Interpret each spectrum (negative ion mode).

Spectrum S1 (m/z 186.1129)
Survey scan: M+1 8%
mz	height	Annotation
61.9867	16
77.0670	16
97.0650	26
115.9194	67
125.0961	691	C8H13O- (CH3NO2 lost)
139.8718	23
142.1229	23
168.1015	19
186.1129	999	precursor
Result: [M-H]- of C9H17NO3; best candidate, uncertain: 9-amino-9-oxononanoic acid, NC(=O)CCCCCCCC(=O)O. Likely class: Fatty Acyls. Estimated probability 0.50. Observed at 892 s. Energy setting: 30.
Possible structures for C9H17NO3 [M-H]- (probability): 0.50 9-amino-9-oxononanoic acid, NC(=O)CCCCCCCC(=O)O | 0.04 8-amino-2-methyl-8-oxooctanoic acid, CC(CCCCCC(N)=O)C(=O)O | 0.46 not listed

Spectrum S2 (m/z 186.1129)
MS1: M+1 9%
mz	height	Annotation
58.9312	17
95.9346	18
97.0648	25
115.9199	72
119.9233	22
125.0960	666	C8H13O- (CH3NO2 lost)
139.8715	33
142.1227	42	C8H16NO- (CO2 lost)
151.8491	22
186.1129	999	precursor
Result: [M-H]- of C9H17NO3; best candidate, uncertain: 9-amino-9-oxononanoic acid, NC(=O)CCCCCCCC(=O)O. Estimated probability 0.50. Observed at 882 s. Energy setting: 30.
Possible structures for C9H17NO3 [M-H]- (probability): 0.50 9-amino-9-oxononanoic acid, NC(=O)CCCCCCCC(=O)O | 0.04 8-amino-2-methyl-8-oxooctanoic acid, CC(CCCCCC(N)=O)C(=O)O | 0.46 not listed

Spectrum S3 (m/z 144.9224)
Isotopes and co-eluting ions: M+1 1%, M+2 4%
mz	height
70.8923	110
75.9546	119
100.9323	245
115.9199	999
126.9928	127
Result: Reads as inorganic or metal-containing ion. Estimated probability 0.65. Observed at 900 s. Energy setting: 30.

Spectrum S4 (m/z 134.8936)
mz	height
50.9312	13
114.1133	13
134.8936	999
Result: Reads as inorganic or metal-containing ion. A better scan would help confirm this. Estimated probability 0.67. Observed at 889 s. Energy setting: 30.

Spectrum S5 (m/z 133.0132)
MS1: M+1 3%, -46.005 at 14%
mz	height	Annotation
62.9376	89
71.0126	659	C3H3O2- (CH2O3 lost)
115.0027	999	C4H3O4- (H2O lost)
133.0132	199	precursor
Result: The ion is C4H5O5-. A better scan would help confirm this. Estimated probability 0.92. Observed at 890 s. Energy setting: 30.

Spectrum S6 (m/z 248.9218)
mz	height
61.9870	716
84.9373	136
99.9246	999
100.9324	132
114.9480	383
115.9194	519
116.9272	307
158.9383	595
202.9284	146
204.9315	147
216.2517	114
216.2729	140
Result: Reads as inorganic or metal-containing ion. Estimated probability 0.80. Observed at 883 s. Energy setting: 30.

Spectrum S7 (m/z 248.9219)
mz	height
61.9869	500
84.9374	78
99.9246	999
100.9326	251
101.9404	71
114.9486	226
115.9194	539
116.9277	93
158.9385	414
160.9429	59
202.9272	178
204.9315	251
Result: Reads as inorganic or metal-containing ion. Estimated probability 0.80. Observed at 897 s. Energy setting: 30.

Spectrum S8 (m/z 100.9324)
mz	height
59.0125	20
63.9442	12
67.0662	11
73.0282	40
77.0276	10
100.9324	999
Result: Unknown. Observed at 896 s. Energy setting: 30.

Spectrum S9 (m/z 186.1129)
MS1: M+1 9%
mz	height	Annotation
97.0644	27
115.9195	24
125.0961	755	C8H13O- (CH3NO2 lost)
128.0336	17
142.1227	21
174.0831	16
186.1129	999	precursor
Result: [M-H]- of C9H17NO3; best candidate, uncertain: 9-amino-9-oxononanoic acid, NC(=O)CCCCCCCC(=O)O. Likely class: Fatty Acyls. Estimated probability 0.50. Observed at 889 s. Energy setting: 30.
Possible structures for C9H17NO3 [M-H]- (probability): 0.50 9-amino-9-oxononanoic acid, NC(=O)CCCCCCCC(=O)O | 0.04 8-amino-2-methyl-8-oxooctanoic acid, CC(CCCCCC(N)=O)C(=O)O | 0.46 not listed

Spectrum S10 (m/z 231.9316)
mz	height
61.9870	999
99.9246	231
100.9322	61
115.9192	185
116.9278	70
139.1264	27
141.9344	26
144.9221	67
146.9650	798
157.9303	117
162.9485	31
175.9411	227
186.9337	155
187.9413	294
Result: Reads as inorganic or metal-containing ion. Estimated probability 0.80. Observed at 884 s. Energy setting: 30.

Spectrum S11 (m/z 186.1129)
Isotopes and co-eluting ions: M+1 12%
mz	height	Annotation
61.9870	24
76.9846	17
97.0647	22
115.9195	67
125.0961	796	C8H13O- (CH3NO2 lost)
135.0471	17
139.8716	29
142.1228	32
169.0878	25
186.1129	999	precursor
Result: [M-H]- of C9H17NO3; best candidate, uncertain: 9-amino-9-oxononanoic acid, NC(=O)CCCCCCCC(=O)O. Estimated probability 0.50. Observed at 885 s. Energy setting: 30.
Possible structures for C9H17NO3 [M-H]- (probability): 0.50 9-amino-9-oxononanoic acid, NC(=O)CCCCCCCC(=O)O | 0.04 8-amino-2-methyl-8-oxooctanoic acid, CC(CCCCCC(N)=O)C(=O)O | 0.46 not listed

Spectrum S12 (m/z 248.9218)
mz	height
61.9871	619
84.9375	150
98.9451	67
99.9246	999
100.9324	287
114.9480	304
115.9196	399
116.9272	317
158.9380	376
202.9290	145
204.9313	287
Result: Reads as inorganic or metal-containing ion. Estimated probability 0.80. Observed at 887 s. Energy setting: 30.

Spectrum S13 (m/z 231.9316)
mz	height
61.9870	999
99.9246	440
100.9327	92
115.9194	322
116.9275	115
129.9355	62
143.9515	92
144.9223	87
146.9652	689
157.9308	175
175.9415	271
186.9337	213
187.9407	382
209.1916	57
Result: Reads as inorganic or metal-containing ion. Estimated probability 0.80. Observed at 898 s. Energy setting: 30.

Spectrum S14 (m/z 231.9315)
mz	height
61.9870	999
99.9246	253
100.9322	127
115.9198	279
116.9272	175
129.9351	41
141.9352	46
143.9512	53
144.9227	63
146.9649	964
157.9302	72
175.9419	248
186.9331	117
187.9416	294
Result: Reads as inorganic or metal-containing ion. Estimated probability 0.80. Observed at 888 s. Energy setting: 30.

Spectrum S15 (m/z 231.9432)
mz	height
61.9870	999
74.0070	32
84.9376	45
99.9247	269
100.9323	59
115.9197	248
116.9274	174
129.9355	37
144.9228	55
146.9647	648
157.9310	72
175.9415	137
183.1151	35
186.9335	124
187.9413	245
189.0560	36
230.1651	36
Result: Reads as inorganic or metal-containing ion. Estimated probability 0.80. The spectrum may be mixed. Observed at 887 s. Energy setting: 30.

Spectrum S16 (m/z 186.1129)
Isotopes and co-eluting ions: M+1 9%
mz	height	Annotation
61.9868	24
97.0646	22
111.9561	16
115.9196	32
121.9939	16
125.0961	678	C8H13O- (CH3NO2 lost)
139.8720	24
142.1229	35	C8H16NO- (CO2 lost)
186.1130	999	precursor
Result: [M-H]- of C9H17NO3; best candidate, uncertain: 9-amino-9-oxononanoic acid, NC(=O)CCCCCCCC(=O)O. Estimated probability 0.50. Observed at 895 s. Energy setting: 30.
Possible structures for C9H17NO3 [M-H]- (probability): 0.50 9-amino-9-oxononanoic acid, NC(=O)CCCCCCCC(=O)O | 0.04 8-amino-2-methyl-8-oxooctanoic acid, CC(CCCCCC(N)=O)C(=O)O | 0.46 not listed

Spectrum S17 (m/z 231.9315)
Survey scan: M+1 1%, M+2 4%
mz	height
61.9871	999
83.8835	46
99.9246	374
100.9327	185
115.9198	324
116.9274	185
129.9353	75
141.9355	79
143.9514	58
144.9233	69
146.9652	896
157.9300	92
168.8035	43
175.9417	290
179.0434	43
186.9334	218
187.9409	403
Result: Reads as inorganic or metal-containing ion. Estimated probability 0.80. Observed at 894 s. Energy setting: 30.

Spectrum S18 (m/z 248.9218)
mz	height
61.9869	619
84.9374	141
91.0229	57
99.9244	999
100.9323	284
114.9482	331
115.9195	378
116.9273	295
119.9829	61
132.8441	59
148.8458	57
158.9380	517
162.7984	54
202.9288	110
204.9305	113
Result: Reads as inorganic or metal-containing ion. Estimated probability 0.80. Observed at 893 s. Energy setting: 30.

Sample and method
Organism: Arabidopsis thaliana
Instrument: Thermo Q Exactive HF hybrid Orbitrap
Material: plant tissue
Method: HILIC amide, negative mode
Project: Arabidopsis Nit1 knockout metabolomics
